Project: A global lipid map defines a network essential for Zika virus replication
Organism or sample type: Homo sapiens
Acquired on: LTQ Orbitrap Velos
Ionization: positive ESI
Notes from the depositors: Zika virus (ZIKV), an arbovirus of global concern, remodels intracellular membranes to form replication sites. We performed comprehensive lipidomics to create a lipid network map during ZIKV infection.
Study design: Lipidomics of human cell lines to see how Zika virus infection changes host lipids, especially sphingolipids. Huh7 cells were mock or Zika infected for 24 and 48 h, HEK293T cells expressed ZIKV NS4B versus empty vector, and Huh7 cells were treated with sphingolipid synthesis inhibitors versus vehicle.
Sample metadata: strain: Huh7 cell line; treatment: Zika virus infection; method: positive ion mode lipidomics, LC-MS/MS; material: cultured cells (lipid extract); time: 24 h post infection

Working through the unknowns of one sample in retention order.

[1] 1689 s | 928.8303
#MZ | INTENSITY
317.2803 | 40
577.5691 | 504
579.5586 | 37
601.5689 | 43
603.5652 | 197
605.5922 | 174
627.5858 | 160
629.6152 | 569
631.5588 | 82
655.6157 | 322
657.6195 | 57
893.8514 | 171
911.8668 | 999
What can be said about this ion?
The ion is C59H110NO6+.

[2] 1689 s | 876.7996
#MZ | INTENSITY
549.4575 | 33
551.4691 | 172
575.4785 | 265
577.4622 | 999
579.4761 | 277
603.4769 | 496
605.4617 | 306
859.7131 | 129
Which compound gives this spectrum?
The ion is C55H106NO6+. A better scan would help confirm this. Much of the strong signal is not assigned to this ion.

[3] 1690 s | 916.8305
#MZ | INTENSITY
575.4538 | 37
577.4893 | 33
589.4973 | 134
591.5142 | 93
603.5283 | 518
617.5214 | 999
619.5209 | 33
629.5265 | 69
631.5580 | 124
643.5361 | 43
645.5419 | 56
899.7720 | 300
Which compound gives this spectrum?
The ion is C58H110NO6+. Much of the strong signal is not assigned to this ion.

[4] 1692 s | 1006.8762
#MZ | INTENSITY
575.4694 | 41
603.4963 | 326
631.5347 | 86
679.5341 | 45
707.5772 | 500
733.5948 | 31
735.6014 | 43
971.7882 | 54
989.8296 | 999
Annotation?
Tentative composition C65H116NO6+. Much of the strong signal is not assigned to this ion.

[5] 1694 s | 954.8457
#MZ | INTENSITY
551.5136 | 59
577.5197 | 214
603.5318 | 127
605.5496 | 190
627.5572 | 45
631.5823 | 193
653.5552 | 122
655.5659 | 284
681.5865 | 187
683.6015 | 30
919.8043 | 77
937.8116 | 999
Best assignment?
Peaks explained: 655.5659 C43H75O4+, 605.5496 C39H73O4+, 603.5318 C39H71O4+, 577.5197 C37H69O4+. The ion is C61H112NO6+.

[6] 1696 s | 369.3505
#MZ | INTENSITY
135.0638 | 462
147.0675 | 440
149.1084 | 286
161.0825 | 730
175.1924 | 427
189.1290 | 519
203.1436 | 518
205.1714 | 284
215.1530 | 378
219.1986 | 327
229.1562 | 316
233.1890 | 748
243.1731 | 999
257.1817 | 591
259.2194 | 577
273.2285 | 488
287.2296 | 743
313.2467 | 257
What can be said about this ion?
Tentative composition C27H45+. A better scan would help confirm this. Much of the strong signal is not assigned to this ion.

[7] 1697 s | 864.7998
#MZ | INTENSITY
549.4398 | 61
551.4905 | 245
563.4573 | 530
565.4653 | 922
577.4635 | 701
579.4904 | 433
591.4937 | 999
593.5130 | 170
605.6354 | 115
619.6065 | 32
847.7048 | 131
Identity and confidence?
The ion is C54H106NO6+. A better scan would help confirm this. Much of the strong signal is not assigned to this ion.

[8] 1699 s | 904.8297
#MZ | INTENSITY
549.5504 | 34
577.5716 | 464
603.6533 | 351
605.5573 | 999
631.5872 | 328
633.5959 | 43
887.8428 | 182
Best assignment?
The ion is C57H110NO6+. A better scan would help confirm this.

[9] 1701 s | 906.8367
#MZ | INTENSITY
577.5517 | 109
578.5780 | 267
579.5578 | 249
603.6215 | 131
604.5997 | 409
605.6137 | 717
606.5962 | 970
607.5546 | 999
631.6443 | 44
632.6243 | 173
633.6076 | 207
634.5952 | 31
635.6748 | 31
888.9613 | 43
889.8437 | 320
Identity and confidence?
Tentative composition C57H110NO6+. What was isolated is the M+2 isotope of that ion.

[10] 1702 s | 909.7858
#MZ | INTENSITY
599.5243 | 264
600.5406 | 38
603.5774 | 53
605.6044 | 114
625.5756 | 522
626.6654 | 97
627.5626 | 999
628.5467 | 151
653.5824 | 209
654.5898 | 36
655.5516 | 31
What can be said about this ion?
The ion is C57H106NaO6+. A better scan would help confirm this.

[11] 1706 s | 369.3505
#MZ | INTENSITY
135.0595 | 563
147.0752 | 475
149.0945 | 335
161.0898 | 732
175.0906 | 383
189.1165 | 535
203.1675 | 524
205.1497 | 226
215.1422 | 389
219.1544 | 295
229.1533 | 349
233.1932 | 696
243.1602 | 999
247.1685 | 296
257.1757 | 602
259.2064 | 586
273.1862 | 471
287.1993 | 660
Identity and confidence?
The ion is C27H45+. A better scan would help confirm this. Much of the strong signal is not assigned to this ion.

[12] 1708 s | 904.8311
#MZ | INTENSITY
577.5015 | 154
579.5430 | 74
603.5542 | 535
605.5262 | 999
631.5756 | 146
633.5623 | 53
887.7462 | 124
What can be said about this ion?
The ion is C57H110NO6+. A better scan would help confirm this. Much of the strong signal is not assigned to this ion.

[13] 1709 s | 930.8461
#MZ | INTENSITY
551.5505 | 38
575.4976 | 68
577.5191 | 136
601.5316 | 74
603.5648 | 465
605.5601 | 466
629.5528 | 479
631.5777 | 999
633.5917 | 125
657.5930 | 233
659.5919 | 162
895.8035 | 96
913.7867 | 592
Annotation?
The ion is C59H112NO6+.

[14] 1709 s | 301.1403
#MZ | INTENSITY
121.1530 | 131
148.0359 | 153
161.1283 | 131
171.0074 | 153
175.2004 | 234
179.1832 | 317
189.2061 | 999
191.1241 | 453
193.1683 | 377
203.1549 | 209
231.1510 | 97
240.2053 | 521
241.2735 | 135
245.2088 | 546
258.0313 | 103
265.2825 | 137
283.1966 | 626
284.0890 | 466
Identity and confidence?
Tentative composition C16H22NaO4+. A better scan would help confirm this.

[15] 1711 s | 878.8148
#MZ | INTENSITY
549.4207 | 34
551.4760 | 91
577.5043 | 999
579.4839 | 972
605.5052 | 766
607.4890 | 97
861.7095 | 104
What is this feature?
Tentative composition C55H108NO6+.
